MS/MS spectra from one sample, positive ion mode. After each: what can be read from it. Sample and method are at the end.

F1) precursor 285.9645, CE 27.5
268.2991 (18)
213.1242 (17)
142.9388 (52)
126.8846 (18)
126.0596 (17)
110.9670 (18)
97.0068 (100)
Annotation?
Reads as inorganic or metal-containing ion. A better scan would help confirm this. The spectrum may be mixed. Retention 2019 s.

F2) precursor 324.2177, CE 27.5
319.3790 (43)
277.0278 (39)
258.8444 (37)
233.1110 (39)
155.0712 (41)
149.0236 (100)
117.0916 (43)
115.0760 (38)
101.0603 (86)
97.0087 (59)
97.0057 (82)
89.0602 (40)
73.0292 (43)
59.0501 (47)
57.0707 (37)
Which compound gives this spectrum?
Best ion formula, uncertain: C18H30NO4+. Retention 2020 s.
Fragment ions: 57.0707 = C4H9+ | 59.0501 = C3H7O+ | 73.0292 = C3H5O2+ | 101.0603 = C5H9O2+ | 115.0760 = C6H11O2+ | 117.0916 = C6H13O2+ | 149.0236 = C8H5O3+ | 155.0712 = C8H11O3+

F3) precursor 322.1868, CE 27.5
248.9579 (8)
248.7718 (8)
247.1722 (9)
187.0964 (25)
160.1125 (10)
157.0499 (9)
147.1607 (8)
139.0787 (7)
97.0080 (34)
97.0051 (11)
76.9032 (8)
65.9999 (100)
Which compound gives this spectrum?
Fragments with one fitting formula: 147.1607 C6H19N4+. No confident formula. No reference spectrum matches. Retention 2020 s.

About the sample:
Organism or sample type: Homo sapiens
Instrument: Thermo Q Exactive Orbitrap
Study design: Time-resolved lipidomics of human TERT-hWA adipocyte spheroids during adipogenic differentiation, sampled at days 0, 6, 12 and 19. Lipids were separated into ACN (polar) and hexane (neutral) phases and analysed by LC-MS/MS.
Sample metadata: treatment: adipogenic differentiation cocktail; method: hexane phase; reversed phase C18; positive mode; time: day 12; extract: hexane phase; strain: TERT-hWA; material: Adipocyte spheroids
Project: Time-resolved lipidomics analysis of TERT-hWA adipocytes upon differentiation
